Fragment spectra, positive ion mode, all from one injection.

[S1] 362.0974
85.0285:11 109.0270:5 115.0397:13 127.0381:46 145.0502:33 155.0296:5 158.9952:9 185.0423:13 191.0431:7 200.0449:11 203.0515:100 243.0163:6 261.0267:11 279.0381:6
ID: Mass differences fit C6H10O5 to 200.0449. Small ions: 115.0397 C5H7O3+, 85.0285 C4H5O2+. Formula: undetermined. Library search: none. tR 0.5 min.

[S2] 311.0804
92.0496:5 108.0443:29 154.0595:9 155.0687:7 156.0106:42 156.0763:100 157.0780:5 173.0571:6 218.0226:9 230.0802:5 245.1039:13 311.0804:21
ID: [M+H]+ of C12H14N4O4S, probably Sulfadimethoxine, COc1cc(NS(=O)(=O)c2ccc(N)cc2)nc(OC)n1. Class: Benzene and substituted derivatives. Confidence 0.79. tR 4.3 min.
Ranked candidates for C12H14N4O4S [M+H]+: 79% Sulfadimethoxine, COc1cc(NS(=O)(=O)c2ccc(N)cc2)nc(OC)n1; 9% sulphamoprine, COc1cc(OC)nc(NS(=O)(=O)c2ccc(N)cc2)n1; 5% Sulfadoxine, COc1ncnc(NS(=O)(=O)c2ccc(N)cc2)c1OC; 7% other
Peak assignments: 92.0496: C6H6N+ (piece *c1ccc(N)cc1); 108.0443: C6H6NO+; 156.0106: C6H6NO2S+ (piece *S(=O)(=O)c1ccc(N)cc1); 156.0763: C6H10N3O2+ (piece *Nc1cc(OC)nc(OC)n1); 218.0226: C6H8N3O4S+ (piece *S(=O)(=O)Nc1cc(OC)nc(OC)n1); 245.1039: C12H13N4O2+; 311.0804: C12H15N4O4S+ precursor

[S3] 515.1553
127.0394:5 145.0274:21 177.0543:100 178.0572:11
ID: Best ion formula, uncertain: C26H27O11+. Class: Cinnamic acids and derivatives. Confidence 0.90. tR 4.6 min.
Peak assignments: 127.0394: C6H7O3+; 145.0274: C9H5O2+; 177.0543: C10H9O3+

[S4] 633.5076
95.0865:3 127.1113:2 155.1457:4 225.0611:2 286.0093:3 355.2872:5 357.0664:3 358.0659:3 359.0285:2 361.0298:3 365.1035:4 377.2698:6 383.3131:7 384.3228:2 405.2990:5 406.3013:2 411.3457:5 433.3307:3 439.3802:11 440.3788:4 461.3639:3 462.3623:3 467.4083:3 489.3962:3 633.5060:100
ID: Composition C37H70NaO6+; not identified further. A better scan would help confirm this. tR 9.5 min.

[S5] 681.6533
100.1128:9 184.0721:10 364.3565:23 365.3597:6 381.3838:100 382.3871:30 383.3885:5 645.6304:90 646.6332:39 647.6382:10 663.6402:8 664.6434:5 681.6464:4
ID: Tentatively CCCCCCC(O)CCCCCCCCCCC(=O)NCCCCCCNC(=O)CCCCCCCCCCC(O)CCCCCC or a related isomer (C42H84N2O4, [M+H]+). Class: Fatty Acyls. Confidence 0.51. tR 9.6 min.
Ranked candidates for C42H84N2O4 [M+H]+: 51% CCCCCCC(O)CCCCCCCCCCC(=O)NCCCCCCNC(=O)CCCCCCCCCCC(O)CCCCCC; 4% CCCCCCCCC(O)CCCCCCCCC(=O)NCCCCCCNC(=O)CCCCCCCCC(O)CCCCCCCC; 45% other
Peak assignments: 100.1128: C6H14N+; 184.0721: C9H12O4+•; 364.3565: C24H46NO+; 381.3838: C24H49N2O+; 645.6304: C42H81N2O2+; 663.6402: C42H83N2O3+; 681.6464: C42H85N2O4+ precursor

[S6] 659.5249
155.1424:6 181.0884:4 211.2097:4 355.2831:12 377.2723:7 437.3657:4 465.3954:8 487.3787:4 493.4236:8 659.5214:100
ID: Best ion formula, uncertain: C39H72NaO6+. tR 10.0 min.
Peak assignments: 155.1424: C10H19O+; 465.3954: C29H53O4+; 487.3787: C29H52NaO4+; 659.5214: C39H72NaO6+ precursor

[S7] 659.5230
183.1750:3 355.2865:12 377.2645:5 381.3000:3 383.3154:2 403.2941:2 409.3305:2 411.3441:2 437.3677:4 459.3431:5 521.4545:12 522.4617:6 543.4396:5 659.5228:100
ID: Likely formula C39H72O6 ([M+Na]+, ion C39H72NaO6+). A better scan would help confirm this. Confidence 0.73. tR 10.2 min.
Peak assignments: 183.1750: C12H23O+; 355.2865: C21H39O4+; 377.2645: C21H38NaO4+; 381.3000: C23H41O4+; 411.3441: C23H48NaO4+; 459.3431: C27H48NaO4+; 543.4396: C33H60NaO4+; 659.5228: C39H72NaO6+ precursor

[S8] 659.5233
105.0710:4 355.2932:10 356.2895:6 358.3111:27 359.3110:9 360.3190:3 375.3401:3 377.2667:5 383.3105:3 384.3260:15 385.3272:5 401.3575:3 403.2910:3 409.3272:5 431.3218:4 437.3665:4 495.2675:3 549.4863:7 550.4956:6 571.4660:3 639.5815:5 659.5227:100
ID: Composition C39H72NaO6+; not identified further. A better scan would help confirm this. tR 10.5 min.

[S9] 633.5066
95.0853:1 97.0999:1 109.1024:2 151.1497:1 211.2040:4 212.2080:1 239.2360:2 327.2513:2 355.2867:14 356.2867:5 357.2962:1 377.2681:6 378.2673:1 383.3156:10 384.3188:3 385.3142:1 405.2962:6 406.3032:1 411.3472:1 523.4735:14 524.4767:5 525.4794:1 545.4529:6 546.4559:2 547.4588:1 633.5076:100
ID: Composition C37H70NaO6+; not identified further. Class: Glycerolipids. Confidence 1.00. tR 10.6 min.
Peak assignments: 95.0853: C7H11+; 239.2360: C16H31O+; 377.2681: C21H38NaO4+; 405.2962: C23H42NaO4+; 411.3472: C25H47O4+; 523.4735: C33H63O4+; 633.5076: C37H70NaO6+ precursor

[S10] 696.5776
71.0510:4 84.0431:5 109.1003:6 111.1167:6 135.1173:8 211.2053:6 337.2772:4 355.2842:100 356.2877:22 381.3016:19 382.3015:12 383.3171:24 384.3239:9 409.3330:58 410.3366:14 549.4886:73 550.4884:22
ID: Best ion formula, uncertain: C41H78NO7+. tR 10.7 min.
Peak assignments: 109.1003: C8H13+; 111.1167: C8H15+; 135.1173: C10H15+; 211.2053: C14H27O+; 355.2842: C21H39O4+; 381.3016: C23H41O4+; 383.3171: C23H43O4+; 409.3330: C25H45O4+; 549.4886: C35H65O4+

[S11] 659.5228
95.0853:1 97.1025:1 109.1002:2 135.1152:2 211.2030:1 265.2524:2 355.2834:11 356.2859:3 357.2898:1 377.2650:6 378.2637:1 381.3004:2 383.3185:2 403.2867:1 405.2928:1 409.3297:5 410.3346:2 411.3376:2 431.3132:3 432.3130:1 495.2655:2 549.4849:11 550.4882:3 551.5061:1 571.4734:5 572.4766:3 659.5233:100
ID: Best ion formula, uncertain: C39H72NaO6+. tR 10.8 min.
Peak assignments: 95.0853: C7H11+; 109.1002: C8H13+; 265.2524: C18H33O+; 377.2650: C21H38NaO4+; 381.3004: C23H41O4+; 431.3132: C25H44NaO4+; 551.5061: C35H67O4+; 571.4734: C37H63O4+; 659.5233: C39H72NaO6+ precursor

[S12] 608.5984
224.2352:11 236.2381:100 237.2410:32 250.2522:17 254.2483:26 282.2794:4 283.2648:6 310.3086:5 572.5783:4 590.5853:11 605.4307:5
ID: Tentatively the lipid Cer 39:1;O2 (C39H77NO3, [M+H]+). Confidence 0.65. tR 10.9 min.
Peak assignments: 236.2381: C16H30N+; 250.2522: C17H32N+; 254.2483: C16H32NO+; 282.2794: C18H36NO+; 283.2648: C18H35O2+; 310.3086: C20H40NO+; 572.5783: C39H74NO+; 590.5853: C39H76NO2+

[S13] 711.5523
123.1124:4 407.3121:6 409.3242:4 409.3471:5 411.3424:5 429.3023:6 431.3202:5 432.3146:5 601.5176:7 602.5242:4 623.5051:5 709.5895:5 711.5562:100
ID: Likely formula C43H76O6 ([M+Na]+, ion C43H76NaO6+). Class: Glycerolipids. A better scan would help confirm this. Confidence 0.87. tR 11.0 min.
Peak assignments: 407.3121: C23H44NaO4+; 409.3471: C29H45O+; 411.3424: C23H48NaO4+; 429.3023: C27H41O4+; 623.5051: C41H67O4+; 711.5562: C43H76NaO6+ precursor

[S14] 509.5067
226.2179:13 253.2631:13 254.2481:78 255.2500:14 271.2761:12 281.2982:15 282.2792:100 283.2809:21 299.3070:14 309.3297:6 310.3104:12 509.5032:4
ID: Tentatively N-[2-(tetradecanoylamino)ethyl]hexadecanamide, CCCCCCCCCCCCCCCC(=O)NCCNC(=O)CCCCCCCCCCCCC or a related isomer (C32H64N2O2, [M+H]+). Class: Fatty Acyls. Confidence 0.50. tR 11.2 min.
Ranked candidates for C32H64N2O2 [M+H]+: 50% N-[2-(tetradecanoylamino)ethyl]hexadecanamide, CCCCCCCCCCCCCCCC(=O)NCCNC(=O)CCCCCCCCCCCCC; 50% other
Peak assignments: 226.2179: C14H28NO+; 253.2631: C16H33N2+; 254.2481: C16H32NO+; 271.2761: C16H35N2O+; 282.2792: C18H36NO+; 299.3070: C18H39N2O+; 310.3104: C20H40NO+; 509.5032: C32H65N2O2+ precursor

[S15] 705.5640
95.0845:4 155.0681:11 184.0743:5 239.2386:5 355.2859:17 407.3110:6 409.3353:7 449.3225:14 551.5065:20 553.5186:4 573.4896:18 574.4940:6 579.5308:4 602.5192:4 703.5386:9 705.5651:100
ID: Best ion formula, uncertain: C41H78NaO7+. tR 11.2 min.
Peak assignments: 95.0845: C7H11+; 155.0681: C6H12NaO3+; 355.2859: C21H39O4+; 407.3110: C23H44NaO4+; 449.3225: C25H46NaO5+; 551.5065: C35H67O4+; 553.5186: C35H69O4+; 579.5308: C35H72NaO4+; 705.5651: C41H78NaO7+ precursor

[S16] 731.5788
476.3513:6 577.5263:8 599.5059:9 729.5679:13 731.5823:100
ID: Best ion formula, uncertain: C43H80NaO7+. A better scan would help confirm this. tR 11.3 min.

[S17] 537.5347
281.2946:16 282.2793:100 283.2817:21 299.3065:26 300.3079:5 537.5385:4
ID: Tentatively N-[2-(hexadecanoylamino)ethyl]hexadecanamide, CCCCCCCCCCCCCCCC(=O)NCCNC(=O)CCCCCCCCCCCCCCC or a related isomer (C34H68N2O2, [M+H]+). Class: Fatty Acyls. Confidence 0.68. tR 12.0 min.
Ranked candidates for C34H68N2O2 [M+H]+: 68% N-[2-(hexadecanoylamino)ethyl]hexadecanamide, CCCCCCCCCCCCCCCC(=O)NCCNC(=O)CCCCCCCCCCCCCCC; 32% other
Peak assignments: 281.2946: C18H37N2+; 282.2793: C18H36NO+; 299.3065: C18H39N2O+; 537.5385: C34H69N2O2+ precursor

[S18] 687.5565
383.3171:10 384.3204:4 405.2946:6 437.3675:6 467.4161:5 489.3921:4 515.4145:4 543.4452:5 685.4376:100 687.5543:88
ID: Best ion formula, uncertain: C41H76NaO6+. A better scan would help confirm this. tR 12.2 min.

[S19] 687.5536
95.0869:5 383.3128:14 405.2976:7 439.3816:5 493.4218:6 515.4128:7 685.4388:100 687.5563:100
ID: Composition C41H76NaO6+; not identified further. tR 12.2 min.

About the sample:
Source given for the study: food metagenome
Acquired on: maXis
Material: beverage
Method: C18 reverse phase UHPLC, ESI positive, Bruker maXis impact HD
Food category: beverage_nonalcoholic
Extract: ethanol-water (9:1)
Setting: liquid
Project: GFOP - Food - Beverage - Data set 1
Keywords: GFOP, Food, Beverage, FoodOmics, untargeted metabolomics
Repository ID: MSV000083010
